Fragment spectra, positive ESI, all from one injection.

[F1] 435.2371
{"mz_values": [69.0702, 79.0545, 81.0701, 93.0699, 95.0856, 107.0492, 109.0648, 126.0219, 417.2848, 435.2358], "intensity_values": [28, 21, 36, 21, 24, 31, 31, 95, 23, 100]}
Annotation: Fragments with one fitting formula: 109.0648 C7H9O+, 107.0492 C7H7O+, 95.0856 C7H11+, 93.0699 C7H9+, 81.0701 C6H9+, 79.0545 C6H7+, 69.0702 C5H9+. RT = 4.2 min

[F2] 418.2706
{"mz_values": [81.0701, 93.0699, 112.1121, 146.0964, 160.1118, 188.1433, 225.1961, 259.1805, 287.1756, 305.1858], "intensity_values": [8, 7, 66, 100, 16, 7, 13, 66, 13, 14], "assignment": ["C6H9+", "C7H9+", "C7H14N+", "C10H12N+", "C11H14N+", "C13H18N+", "C13H25N2O+", "C16H23N2O+", "C17H23N2O2+", "C17H25N2O3+"]}
Annotation: Tentative composition C23H36N3O4+. (p = 0.57). RT = 4.5 min

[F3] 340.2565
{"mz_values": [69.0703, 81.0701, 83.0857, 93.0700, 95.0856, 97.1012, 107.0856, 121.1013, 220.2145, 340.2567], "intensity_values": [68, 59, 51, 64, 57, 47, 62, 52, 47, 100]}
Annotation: Tentative composition C20H35O4+. The selected precursor is its M+1 isotope peak. (p = 0.86). RT = 5.2 min

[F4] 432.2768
{"mz_values": [69.0702, 81.0700, 85.0285, 86.0965, 95.0855, 109.1012, 121.1012, 126.0219, 208.0639, 232.1181], "intensity_values": [25, 34, 24, 33, 41, 22, 22, 100, 26, 35], "assignment": ["C5H9+", "C6H9+", "C4H5O2+", "C5H12N+", "C7H11+", "C8H13+", "C9H13+", "C2H8NO3S+", "C7H14NO4S+", "C10H18NO5+"]}
Annotation: C22H42NO5S+; most likely C22H41NO5S as [M+H]+. No structure assigned. (p = 0.77). RT = 4.2 min

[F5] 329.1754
{"mz_values": [60.0449, 67.0546, 79.0545, 81.0701, 91.0542, 93.0700, 109.0648, 121.0648, 131.0855, 313.1806], "intensity_values": [100, 83, 50, 59, 50, 51, 46, 49, 54, 88], "assignment": ["", "C5H7+", "C6H7+", "C6H9+", "C7H7+", "C7H9+", "C7H9O+", "C8H9O+", "", ""]}
Annotation: Tentative composition C20H25O4+. (p = 0.84). RT = 4.6 min

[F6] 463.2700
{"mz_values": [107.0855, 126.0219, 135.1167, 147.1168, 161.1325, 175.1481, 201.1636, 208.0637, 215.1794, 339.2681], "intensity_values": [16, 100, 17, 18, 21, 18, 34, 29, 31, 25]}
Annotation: Fragments with one fitting formula: 161.1325 C12H17+, 147.1168 C11H15+, 135.1167 C10H15+, 107.0855 C8H11+. RT = 4.3 min

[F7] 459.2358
{"mz_values": [109.1010, 159.1169, 205.0833, 299.1623, 357.1674, 397.2351, 423.3262, 441.2254, 441.3342, 459.2362], "intensity_values": [10, 10, 12, 14, 24, 26, 21, 14, 10, 100], "assignment": ["C8H13+", "C12H15+", "C10H14NaO3+", "C17H24NaO3+", "C19H26NaO5+", "C23H34NaO4+", "", "C24H34NaO6+", "", "C24H36NaO7+ precursor"]}
Annotation: Tentative composition C24H36NaO7+. (p = 0.80). RT = 5.6 min

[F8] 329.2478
{"mz_values": [117.0699, 131.0856, 143.0856, 145.1012, 157.1013, 171.1169, 199.1481, 241.1952, 283.2056, 329.2475], "intensity_values": [22, 35, 23, 22, 23, 26, 21, 28, 27, 100], "assignment": ["C9H9+", "", "C11H11+", "C11H13+", "C12H13+", "C13H15+", "C15H19+", "C18H25+", "C20H27O+", "C22H33O2+ precursor"]}
Annotation: Probably FA 22:5;O, C22H34O3, as [M+H-H2O]+. (p = 0.76). RT = 5.6 min

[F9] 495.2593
{"mz_values": [137.0459, 149.0963, 151.1121, 163.1118, 277.1429, 319.2270, 320.2339, 441.2286, 459.2361, 495.2570], "intensity_values": [28, 34, 14, 67, 15, 100, 32, 19, 23, 14], "assignment": ["", "C10H13O+", "C10H15O+", "C11H15O+", "C16H21O4+", "C20H31O3+", "C20H32O3+•", "C26H33O6+", "", "C26H39O9+ precursor"]}
Annotation: Tentative composition C26H39O9+. This ion alone may not settle the call. (p = 0.54). RT = 5.1 min

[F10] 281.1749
{"mz_values": [81.0701, 93.0700, 107.0856, 123.0441, 161.1326, 171.1169, 189.1274, 235.1313, 253.1427, 263.1796], "intensity_values": [20, 18, 18, 100, 37, 20, 30, 24, 48, 31], "assignment": ["C6H9+", "C7H9+", "C8H11+", "C7H7O2+", "C12H17+", "C13H15+", "C13H17O+", "", "C14H21O4+", ""]}
Annotation: [M+H]+ of C16H24O4; best candidate, uncertain: CC1CCCC=CC2CC(O)CC2C(O)C=CC(=O)O1. (p = 0.66). RT = 5.3 min.
Structure candidates for C16H24O4 [M+H]+, most likely first: CC1CCCC=CC2CC(O)CC2C(O)C=CC(=O)O1: 66%; something else: 34%

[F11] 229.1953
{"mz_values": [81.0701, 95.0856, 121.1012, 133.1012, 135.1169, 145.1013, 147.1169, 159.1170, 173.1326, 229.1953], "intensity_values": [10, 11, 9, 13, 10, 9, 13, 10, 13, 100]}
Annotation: Mass differences fit C4H8 to 173.1326. Fragments with one fitting formula: 173.1326 C13H17+, 159.1170 C12H15+, 147.1169 C11H15+, 145.1013 C11H13+, 135.1169 C10H15+, 121.1012 C9H13+, 95.0856 C7H11+, 81.0701 C6H9+. RT = 5.7 min

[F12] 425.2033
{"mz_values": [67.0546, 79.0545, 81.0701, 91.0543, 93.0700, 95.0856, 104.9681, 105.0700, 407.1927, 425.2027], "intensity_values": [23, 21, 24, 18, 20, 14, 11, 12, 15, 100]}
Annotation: Mass differences fit H2O to 407.1927. Formula candidates: C19H29N4O7+ (score 0.78, explains 90%). If right, neutral C19H28N4O7, [M+H]+. If C19H29N4O7+: main product ions: 407.1927 C19H27N4O6+, 105.0700 C8H9+, 95.0856 C7H11+, 93.0700 C7H9+, 91.0543 C7H7+, 81.0701 C6H9+, 79.0545 C6H7+, 67.0546 C5H7+. RT = 5.2 min

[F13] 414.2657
{"mz_values": [69.0703, 81.0700, 86.0964, 95.0855, 109.1012, 121.1012, 123.1168, 126.0219, 247.2419, 289.2523], "intensity_values": [31, 48, 27, 51, 33, 40, 22, 100, 24, 21], "assignment": ["C5H9+", "C6H9+", "C5H12N+", "C7H11+", "C8H13+", "C9H13+", "C9H15+", "C2H8NO3S+", "C18H31+", "C20H33O+"]}
Annotation: A weak lead: FA 20:3 amide of taurine, C22H39NO4S, [M+H]+. (p = 0.90). RT = 4.2 min

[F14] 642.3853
{"mz_values": [60.0812, 67.0546, 81.0701, 85.0285, 93.0699, 95.0855, 121.1012, 144.1019, 466.3526, 642.3855], "intensity_values": [27, 13, 17, 100, 12, 17, 13, 11, 87, 10], "assignment": ["C3H10N+", "C5H7+", "C6H9+", "C4H5O2+", "C7H9+", "C7H11+", "C9H13+", "C7H14NO2+", "C27H48NO5+", "C33H56NO11+ precursor"]}
Annotation: C33H56NO11+; most likely C33H55NO11 as [M+H]+. No structure assigned. (p = 0.78). RT = 4.8 min

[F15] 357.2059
{"mz_values": [81.0701, 85.0285, 86.0319, 195.1743, 196.1777, 213.1849, 214.1883, 298.2096, 339.1953, 357.2055], "intensity_values": [10, 100, 24, 17, 25, 12, 20, 37, 11, 45], "assignment": ["C6H9+", "C4H5O2+", "", "C13H23O+", "", "", "", "", "C22H27O3+", "C22H29O4+ precursor"]}
Annotation: Tentative composition C22H29O4+. (p = 0.84). RT = 5.5 min

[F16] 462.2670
{"mz_values": [126.0220, 159.1169, 199.1482, 208.0639, 209.1325, 213.1639, 227.1434, 319.2421, 337.2527, 462.2646], "intensity_values": [100, 20, 22, 27, 38, 20, 33, 45, 78, 77], "assignment": ["C2H8NO3S+", "C12H15+", "C15H19+", "C7H14NO4S+", "C16H17+", "C16H21+", "C16H19O+", "C24H31+", "C24H33O+", "C26H40NO4S+ precursor"]}
Annotation: Tentative composition C26H40NO4S+. (p = 0.64). RT = 4.7 min

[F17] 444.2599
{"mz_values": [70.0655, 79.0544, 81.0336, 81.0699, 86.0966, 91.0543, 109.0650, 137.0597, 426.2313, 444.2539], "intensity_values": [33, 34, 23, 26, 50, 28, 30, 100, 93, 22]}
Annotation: Fragments with one fitting formula: 109.0650 C7H9O+, 91.0543 C7H7+, 86.0966 C5H12N+, 81.0699 C6H9+, 81.0336 C5H5O+, 79.0544 C6H7+, 70.0655 C4H8N+. Commonly read as 91.0543 (benzyl or tropylium), 86.0966 (leucine or isoleucine immonium), 70.0655 (proline immonium), though other structures fit. RT = 4.1 min

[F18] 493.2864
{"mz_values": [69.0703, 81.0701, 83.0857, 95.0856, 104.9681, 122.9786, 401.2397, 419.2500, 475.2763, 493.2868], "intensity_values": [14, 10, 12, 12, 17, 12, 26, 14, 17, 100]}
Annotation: Mass differences fit H2O to 475.2763. Fragments with one fitting formula: 95.0856 C7H11+, 83.0857 C6H11+, 81.0701 C6H9+, 69.0703 C5H9+. RT = 5.6 min

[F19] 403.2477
{"mz_values": [79.0545, 81.0700, 91.0543, 93.0699, 107.0492, 109.0649, 119.0856, 131.0856, 147.0804, 403.2487], "intensity_values": [56, 67, 45, 60, 78, 63, 47, 46, 47, 100], "assignment": ["C6H7+", "C6H9+", "C7H7+", "C7H9+", "C7H7O+", "C7H9O+", "C9H11+", "", "C10H11O+", "C24H35O5+ precursor"]}
Annotation: [M+H]+ of C24H34O5; best candidate, uncertain: Gamabufotalin, CC12CCC(O)CC1CCC1C2C(O)CC2(C)C(c3ccc(=O)oc3)CCC12O. This scan alone may not settle the call. (p = 0.56). RT = 4.8 min.
Structure candidates for C24H34O5 [M+H]+, most likely first: Gamabufotalin, CC12CCC(O)CC1CCC1C2C(O)CC2(C)C(c3ccc(=O)oc3)CCC12O: 56%; something else: 44%

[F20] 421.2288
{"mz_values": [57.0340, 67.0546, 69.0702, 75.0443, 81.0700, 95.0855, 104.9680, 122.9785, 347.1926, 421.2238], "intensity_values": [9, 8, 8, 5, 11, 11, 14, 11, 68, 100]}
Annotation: Fragments with one fitting formula: 95.0855 C7H11+, 81.0700 C6H9+, 75.0443 C3H7O2+, 69.0702 C5H9+, 67.0546 C5H7+, 57.0340 C3H5O+. RT = 4.8 min

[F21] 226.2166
{"mz_values": [69.0702, 71.0858, 81.0701, 95.0856, 142.1227, 170.1540, 180.1746, 182.1904, 208.1696, 226.2163], "intensity_values": [12, 15, 21, 15, 20, 11, 20, 17, 22, 100], "assignment": ["C5H9+", "C5H11+", "C6H9+", "C7H11+", "C8H16NO+", "C10H20NO+", "C12H22N+", "C12H24N+", "", "C14H28NO+ precursor"]}
Annotation: C14H28NO+; most likely C14H27NO as [M+H]+. No structure assigned. (p = 0.81). RT = 4.3 min

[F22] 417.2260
{"mz_values": [79.0545, 81.0701, 93.0700, 107.0855, 109.0649, 145.1011, 159.1171, 381.3152, 399.3260, 417.2248], "intensity_values": [10, 13, 12, 11, 10, 12, 11, 11, 23, 100], "assignment": ["C6H7+", "C6H9+", "C7H9+", "C8H11+", "C7H9O+", "C11H13+", "C12H15+", "", "", "C22H34NaO6+ precursor"]}
Annotation: C22H34NaO6+; most likely C22H34O6 as [M+Na]+. No structure assigned. (p = 0.78). RT = 4.7 min

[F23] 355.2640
{"mz_values": [85.0286, 95.0856, 97.1012, 129.0698, 131.0857, 143.0856, 157.1014, 171.1169, 185.1326, 355.2631], "intensity_values": [100, 18, 22, 19, 19, 20, 22, 24, 21, 68], "assignment": ["C4H5O2+", "C7H11+", "C7H13+", "C10H9+", "", "C11H11+", "C12H13+", "C13H15+", "C14H17+", "C24H35O2+ precursor"]}
Annotation: C24H35O2+; most likely C24H36O3 as [M+H-H2O]+. No structure assigned. Likely class: Fatty Acyls. (p = 0.88). RT = 5.4 min

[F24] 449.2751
{"mz_values": [70.0654, 86.0965, 120.0808, 143.1179, 159.0917, 170.0600, 171.1130, 263.1390, 279.1701, 449.2726], "intensity_values": [26, 100, 32, 17, 13, 22, 15, 15, 11, 19], "assignment": ["C4H8N+", "C5H12N+", "C8H10N+", "C7H15N2O+", "C10H11N2+", "C11H8NO+", "C8H15N2O2+", "C14H19N2O3+", "C15H23N2O3+", "C23H37N4O5+ precursor"]}
Annotation: C23H37N4O5+; most likely C23H36N4O5 as [M+H]+. No structure assigned. (p = 0.72). RT = 4.1 min

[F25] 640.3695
{"mz_values": [60.0812, 67.0546, 79.0544, 81.0700, 85.0285, 93.0699, 95.0855, 107.0855, 119.0855, 464.3369], "intensity_values": [27, 15, 11, 27, 100, 20, 19, 13, 13, 83], "assignment": ["C3H10N+", "C5H7+", "C6H7+", "C6H9+", "C4H5O2+", "C7H9+", "C7H11+", "C8H11+", "C9H11+", "C27H46NO5+"]}
Annotation: C33H54NO11+; most likely C33H53NO11 as [M+H]+. No structure assigned. (p = 0.86). RT = 4.7 min.
Structure candidates for C33H53NO11 [M+H]+, most likely first: C[N+](C)(C)CC(CC(=O)[O-])OC(=O)CCCC=CCC=CCC=CCC=CCCCCCOC1OC(C(=O)O)C(O)C(O)C1O (in silico): 14%; something else: 86%

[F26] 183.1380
{"mz_values": [67.0546, 79.0545, 81.0337, 95.0855, 109.0649, 109.1012, 137.0598, 137.0961, 141.0699, 155.0855], "intensity_values": [41, 39, 45, 63, 54, 56, 85, 40, 99, 100], "assignment": ["C5H7+", "C6H7+", "C5H5O+", "C7H11+", "C7H9O+", "C8H13+", "", "C9H13O+", "", ""]}
Annotation: The ion is C11H19O2+. (p = 0.98). RT = 4.4 min.
Structure candidates for C11H18O2 [M+H]+, most likely first: 6-(3-hexenyl)tetrahydro-2H-pyran-2-one, CCC=CCCC1CCCC(=O)O1: 25%; 5-(but-3-en-1-yl)-3-propyldihydrofuran-2(3H)-one, C=CCCC1CC(CCC)C(=O)O1: 9%; 4-Hydroxy-4-methyl-7-decenoic acid gamma-lactone, CCC=CCCC1(C)CCC(=O)O1: 6%; something else: 60%

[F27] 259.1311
{"mz_values": [117.0699, 129.0698, 131.0856, 143.0856, 157.1013, 171.0804, 171.1169, 185.0963, 185.1326, 259.1311], "intensity_values": [22, 18, 23, 22, 19, 17, 30, 15, 15, 100], "assignment": ["C9H9+", "C10H9+", "", "C11H11+", "C12H13+", "C12H11O+", "C13H15+", "C13H13O+", "C14H17+", "C14H20NaO3+ precursor"]}
Annotation: Tentative composition C14H20NaO3+. This ion alone may not settle the call. (p = 0.77). RT = 5.3 min

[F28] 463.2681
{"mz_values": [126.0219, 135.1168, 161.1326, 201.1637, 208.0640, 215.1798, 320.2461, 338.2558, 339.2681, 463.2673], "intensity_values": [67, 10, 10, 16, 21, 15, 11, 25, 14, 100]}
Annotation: Fragments with one fitting formula: 161.1326 C12H17+, 135.1168 C10H15+. RT = 4.8 min

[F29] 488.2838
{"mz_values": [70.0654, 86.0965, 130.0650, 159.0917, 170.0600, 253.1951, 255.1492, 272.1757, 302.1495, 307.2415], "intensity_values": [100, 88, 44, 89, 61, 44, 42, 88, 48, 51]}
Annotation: Fragments with one fitting formula: 159.0917 C10H11N2+, 130.0650 C9H8N+, 86.0965 C5H12N+, 70.0654 C4H8N+. Commonly read as 159.0917 (tryptophan immonium), 130.0650 (indole methylene), 86.0965 (leucine or isoleucine immonium), though other structures fit. RT = 4.1 min

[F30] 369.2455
{"mz_values": [81.0700, 93.0699, 111.0440, 137.0597, 185.1325, 277.1790, 295.1889, 305.1899, 323.2005, 369.2429], "intensity_values": [26, 18, 20, 100, 18, 52, 17, 17, 24, 46], "assignment": ["C6H9+", "C7H9+", "C6H7O2+", "C8H9O2+", "C14H17+", "C17H25O3+", "", "C22H25O+", "C22H27O2+", "C24H33O3+ precursor"]}
Annotation: Tentative composition C24H33O3+. (p = 0.78). RT = 4.7 min

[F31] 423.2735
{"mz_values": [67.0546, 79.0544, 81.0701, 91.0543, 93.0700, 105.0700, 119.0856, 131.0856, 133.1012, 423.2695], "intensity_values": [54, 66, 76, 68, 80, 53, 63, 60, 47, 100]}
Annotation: Formula candidates: C24H39O6+ (score 0.65, explains 100%). If C24H39O6+: fragments: 119.0856 C9H11+, 105.0700 C8H9+, 93.0700 C7H9+, 91.0543 C7H7+, 81.0701 C6H9+, 79.0544 C6H7+, 67.0546 C5H7+. RT = 5.2 min

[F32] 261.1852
{"mz_values": [91.0543, 105.0699, 119.0855, 131.0855, 133.1011, 145.1012, 173.1326, 197.1325, 215.1431, 261.1854], "intensity_values": [23, 25, 28, 26, 26, 26, 40, 20, 33, 100], "assignment": ["C7H7+", "C8H9+", "C9H11+", "", "", "C11H13+", "C13H17+", "C15H17+", "C15H19O+", "C17H25O2+ precursor"]}
Annotation: A weak lead: FA 17:4;O, C17H26O3, [M+H-H2O]+. (p = 0.56). RT = 5.4 min

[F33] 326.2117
{"mz_values": [70.0655, 84.0809, 86.0965, 120.0811, 180.0801, 210.1276, 228.1384, 229.1550, 256.1332, 326.2112], "intensity_values": [13, 2, 6, 3, 3, 24, 48, 7, 25, 100], "assignment": ["C4H8N+", "C5H10N+", "C5H12N+", "C8H10N+", "C13H10N+", "C15H16N+", "C15H18NO+", "", "C16H18NO2+", "C21H28NO2+ precursor"]}
Annotation: C21H28NO2+; most likely C21H27NO2 as [M+H]+. No structure assigned. (p = 0.83). RT = 4.1 min

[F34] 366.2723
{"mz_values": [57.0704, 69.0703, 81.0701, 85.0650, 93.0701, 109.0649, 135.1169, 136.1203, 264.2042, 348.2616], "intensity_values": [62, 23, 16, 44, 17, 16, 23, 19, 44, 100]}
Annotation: Tentative composition C22H37O4+. The selected precursor is its M+1 isotope peak. (p = 0.63). RT = 5.8 min

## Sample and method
Source given for the study: environmental samples
Instrument: Q Exactive
Preparation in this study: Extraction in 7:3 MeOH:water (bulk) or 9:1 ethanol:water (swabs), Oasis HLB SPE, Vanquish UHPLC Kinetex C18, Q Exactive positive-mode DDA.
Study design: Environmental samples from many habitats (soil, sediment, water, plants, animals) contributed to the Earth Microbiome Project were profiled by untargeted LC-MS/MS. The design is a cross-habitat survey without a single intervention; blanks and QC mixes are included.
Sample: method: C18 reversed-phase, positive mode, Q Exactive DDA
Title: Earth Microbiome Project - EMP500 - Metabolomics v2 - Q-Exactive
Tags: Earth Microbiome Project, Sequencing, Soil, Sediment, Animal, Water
